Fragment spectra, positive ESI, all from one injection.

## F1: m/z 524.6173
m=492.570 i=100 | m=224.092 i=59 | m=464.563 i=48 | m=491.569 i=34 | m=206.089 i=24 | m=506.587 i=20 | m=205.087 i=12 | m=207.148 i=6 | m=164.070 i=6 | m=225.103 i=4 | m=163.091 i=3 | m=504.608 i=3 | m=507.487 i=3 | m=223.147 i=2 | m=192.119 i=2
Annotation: Likely inorganic or metal-containing ion. This scan alone may not settle the call. (p = 0.78). RT 12.0 min.

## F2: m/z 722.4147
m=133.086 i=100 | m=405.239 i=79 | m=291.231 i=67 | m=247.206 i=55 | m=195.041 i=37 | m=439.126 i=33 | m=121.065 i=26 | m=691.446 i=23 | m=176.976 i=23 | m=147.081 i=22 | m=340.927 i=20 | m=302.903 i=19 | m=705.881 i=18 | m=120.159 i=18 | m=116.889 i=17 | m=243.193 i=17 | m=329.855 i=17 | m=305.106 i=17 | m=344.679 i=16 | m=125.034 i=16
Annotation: Fragments with one fitting formula: 133.086 C6H13O3+, 121.065 C8H9O+. Possible markers: 133.086 (polyethylene glycol unit). No formula scored well. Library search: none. RT 12.6 min.

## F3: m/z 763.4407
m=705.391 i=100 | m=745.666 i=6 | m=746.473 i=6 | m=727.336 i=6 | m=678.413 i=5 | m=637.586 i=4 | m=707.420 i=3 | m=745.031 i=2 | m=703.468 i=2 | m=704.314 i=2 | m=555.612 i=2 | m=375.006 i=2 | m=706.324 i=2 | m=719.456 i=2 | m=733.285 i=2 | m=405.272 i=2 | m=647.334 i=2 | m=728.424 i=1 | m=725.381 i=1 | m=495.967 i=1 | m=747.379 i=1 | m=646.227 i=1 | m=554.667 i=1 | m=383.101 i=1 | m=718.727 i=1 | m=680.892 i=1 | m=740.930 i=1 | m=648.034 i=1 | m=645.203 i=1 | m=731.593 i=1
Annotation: Ion formula probably C46H59N4O6+. Class: Ibogan-type alkaloids. (p = 0.59). RT 12.7 min.
Peaks: 705.391: C44H53N2O6+ (loss of C2H6N2)
Ranked candidates for C46H58N4O6 [M+H]+: CCC1CN(C)C2Cc3c([nH]c4ccccc34)C(c3c(OC)ccc4c5c([nH]c34)C3(C(=O)OC)CC4CC(CC)C3N(CC5)C4CC(C)=O)CC1C2C(=O)OC 30%; CCC1CN(C)C2Cc3c([nH]c4ccccc34)C(c3cc4c5c([nH]c4cc3OC)C3(C(=O)OC)CC4CC(CC)C3N(CC5)C4CC(C)=O)CC1C2C(=O)OC 17%; CCC1CN(C)C2Cc3c([nH]c4ccccc34)C(c3cc4[nH]c5c(c4cc3OC)CCN3C(CC(C)=O)C4CC(CC)C3C5(C(=O)OC)C4)CC1C2C(=O)OC 9%; something else 44%

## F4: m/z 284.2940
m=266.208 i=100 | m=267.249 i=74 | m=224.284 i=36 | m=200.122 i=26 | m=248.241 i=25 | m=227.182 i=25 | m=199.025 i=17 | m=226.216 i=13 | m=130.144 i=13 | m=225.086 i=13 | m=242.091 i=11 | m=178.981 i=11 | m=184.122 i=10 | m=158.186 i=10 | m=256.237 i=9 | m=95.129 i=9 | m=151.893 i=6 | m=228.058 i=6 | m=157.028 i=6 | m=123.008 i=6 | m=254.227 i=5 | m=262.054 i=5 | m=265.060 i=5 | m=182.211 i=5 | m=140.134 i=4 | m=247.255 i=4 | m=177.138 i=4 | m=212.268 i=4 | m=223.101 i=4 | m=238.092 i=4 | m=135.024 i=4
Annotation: Ion formula probably C18H38NO+. RT 12.9 min.

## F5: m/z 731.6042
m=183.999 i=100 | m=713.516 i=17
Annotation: Ion formula probably C41H84N2O6P+. This scan alone may not settle the call. RT 20.5 min.

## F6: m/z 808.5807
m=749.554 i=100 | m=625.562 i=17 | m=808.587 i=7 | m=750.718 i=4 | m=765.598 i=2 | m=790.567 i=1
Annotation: Ion formula probably C44H84NNaO8P+. This scan alone may not settle the call. RT 21.0 min.

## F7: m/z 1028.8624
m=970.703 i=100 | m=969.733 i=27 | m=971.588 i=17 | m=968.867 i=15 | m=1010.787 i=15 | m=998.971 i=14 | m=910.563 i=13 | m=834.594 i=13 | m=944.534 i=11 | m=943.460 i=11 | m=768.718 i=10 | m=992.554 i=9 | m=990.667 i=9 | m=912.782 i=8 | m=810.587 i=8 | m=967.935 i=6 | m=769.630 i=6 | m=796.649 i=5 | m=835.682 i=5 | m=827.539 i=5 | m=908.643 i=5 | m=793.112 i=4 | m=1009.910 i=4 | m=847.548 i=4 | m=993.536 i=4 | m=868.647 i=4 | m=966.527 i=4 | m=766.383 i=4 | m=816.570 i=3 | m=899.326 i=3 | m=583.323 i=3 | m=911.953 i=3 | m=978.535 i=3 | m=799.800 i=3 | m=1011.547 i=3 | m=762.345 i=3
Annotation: Ion formula probably C67H114NO6+. Some main peaks are unassigned, so the spectrum may be mixed. RT 21.4 min.

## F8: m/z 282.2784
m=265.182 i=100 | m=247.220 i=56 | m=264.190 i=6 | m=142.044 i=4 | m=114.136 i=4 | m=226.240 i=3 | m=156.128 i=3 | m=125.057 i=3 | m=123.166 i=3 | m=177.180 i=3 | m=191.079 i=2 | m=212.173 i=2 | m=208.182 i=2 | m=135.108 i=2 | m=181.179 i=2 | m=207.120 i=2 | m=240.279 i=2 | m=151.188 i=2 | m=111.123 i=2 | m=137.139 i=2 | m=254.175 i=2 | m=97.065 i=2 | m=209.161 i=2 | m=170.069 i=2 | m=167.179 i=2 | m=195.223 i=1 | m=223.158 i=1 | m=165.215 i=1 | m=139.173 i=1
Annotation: Ion formula probably C18H36NO+. Some main peaks are unassigned, so the spectrum may be mixed. RT 22.2 min.

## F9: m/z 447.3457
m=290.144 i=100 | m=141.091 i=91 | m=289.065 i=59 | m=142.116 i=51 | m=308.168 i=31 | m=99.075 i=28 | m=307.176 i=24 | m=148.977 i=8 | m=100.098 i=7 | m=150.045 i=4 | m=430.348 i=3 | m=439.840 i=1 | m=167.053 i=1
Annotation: Composition C28H47O4+; not identified further. Some main peaks are unassigned, so the spectrum may be mixed. RT 22.8 min.

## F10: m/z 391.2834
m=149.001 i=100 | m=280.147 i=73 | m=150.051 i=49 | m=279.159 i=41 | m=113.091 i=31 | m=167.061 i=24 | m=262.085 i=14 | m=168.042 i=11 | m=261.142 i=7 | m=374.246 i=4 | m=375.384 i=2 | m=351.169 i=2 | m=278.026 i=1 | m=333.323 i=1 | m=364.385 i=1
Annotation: Ion formula probably C24H39O4+. Some main peaks are unassigned, so the spectrum may be mixed. RT 23.8 min.

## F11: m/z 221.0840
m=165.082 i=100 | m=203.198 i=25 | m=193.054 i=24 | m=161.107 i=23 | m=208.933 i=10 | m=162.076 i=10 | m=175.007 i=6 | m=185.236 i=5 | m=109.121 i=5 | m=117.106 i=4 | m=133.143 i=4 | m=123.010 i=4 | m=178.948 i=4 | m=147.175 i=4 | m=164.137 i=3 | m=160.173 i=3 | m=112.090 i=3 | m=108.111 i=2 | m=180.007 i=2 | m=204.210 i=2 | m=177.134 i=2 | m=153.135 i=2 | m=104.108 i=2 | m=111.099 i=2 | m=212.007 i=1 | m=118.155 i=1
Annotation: Precursor loses C2H4 to 193.054. Fragments with one fitting formula: 161.107 C10H13N2+. No formula scored well. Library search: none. RT 23.9 min.

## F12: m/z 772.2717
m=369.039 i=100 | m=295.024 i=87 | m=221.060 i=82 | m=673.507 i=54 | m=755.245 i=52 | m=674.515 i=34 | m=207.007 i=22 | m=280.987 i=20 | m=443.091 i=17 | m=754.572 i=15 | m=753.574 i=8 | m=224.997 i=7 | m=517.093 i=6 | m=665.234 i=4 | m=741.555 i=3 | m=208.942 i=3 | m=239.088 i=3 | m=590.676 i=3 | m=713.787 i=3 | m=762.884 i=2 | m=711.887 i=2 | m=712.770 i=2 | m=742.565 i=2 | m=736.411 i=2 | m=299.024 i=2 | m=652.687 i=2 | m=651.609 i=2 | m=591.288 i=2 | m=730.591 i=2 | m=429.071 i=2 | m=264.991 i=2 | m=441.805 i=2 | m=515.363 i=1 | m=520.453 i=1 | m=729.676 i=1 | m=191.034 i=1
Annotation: Likely siloxane background ion. This scan alone may not settle the call. (p = 0.93). RT 24.0 min.

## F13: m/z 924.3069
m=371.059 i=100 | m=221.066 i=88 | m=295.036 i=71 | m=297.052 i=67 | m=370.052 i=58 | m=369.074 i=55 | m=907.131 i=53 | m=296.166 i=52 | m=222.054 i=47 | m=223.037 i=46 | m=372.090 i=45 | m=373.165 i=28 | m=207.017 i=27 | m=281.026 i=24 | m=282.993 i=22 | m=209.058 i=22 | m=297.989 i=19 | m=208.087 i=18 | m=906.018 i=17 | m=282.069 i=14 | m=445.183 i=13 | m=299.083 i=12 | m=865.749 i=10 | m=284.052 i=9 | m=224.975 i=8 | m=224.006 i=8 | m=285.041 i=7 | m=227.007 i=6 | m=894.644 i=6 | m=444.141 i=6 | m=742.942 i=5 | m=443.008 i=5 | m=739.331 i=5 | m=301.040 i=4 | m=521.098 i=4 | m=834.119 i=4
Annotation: Likely siloxane background ion. This scan alone may not settle the call. (p = 0.93). RT 25.0 min.

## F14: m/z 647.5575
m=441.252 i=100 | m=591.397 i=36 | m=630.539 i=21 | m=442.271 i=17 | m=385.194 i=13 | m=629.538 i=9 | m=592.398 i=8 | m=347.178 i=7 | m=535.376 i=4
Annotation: Ion formula probably C39H76NaO5+. This ion alone may not settle the call. RT 25.2 min.

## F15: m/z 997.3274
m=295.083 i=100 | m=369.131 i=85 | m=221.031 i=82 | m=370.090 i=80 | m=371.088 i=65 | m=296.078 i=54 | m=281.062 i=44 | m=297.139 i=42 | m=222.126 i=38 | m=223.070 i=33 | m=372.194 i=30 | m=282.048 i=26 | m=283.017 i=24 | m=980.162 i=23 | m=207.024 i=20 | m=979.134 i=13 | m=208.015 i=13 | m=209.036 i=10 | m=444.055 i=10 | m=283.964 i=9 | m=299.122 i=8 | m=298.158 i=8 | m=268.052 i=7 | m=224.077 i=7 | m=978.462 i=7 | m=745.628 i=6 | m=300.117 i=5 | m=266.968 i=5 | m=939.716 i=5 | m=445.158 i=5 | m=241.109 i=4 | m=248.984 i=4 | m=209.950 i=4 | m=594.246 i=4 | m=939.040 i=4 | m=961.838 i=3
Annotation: Likely siloxane background ion. This scan alone may not settle the call. (p = 0.93). RT 25.4 min.

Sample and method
Organism: Homo sapiens
Mass spectrometer: LTQ Velos ETD
Material: cerebrospinal fluid
Clinical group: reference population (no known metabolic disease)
Method: lipidomics LC-MS/MS positive mode
Title: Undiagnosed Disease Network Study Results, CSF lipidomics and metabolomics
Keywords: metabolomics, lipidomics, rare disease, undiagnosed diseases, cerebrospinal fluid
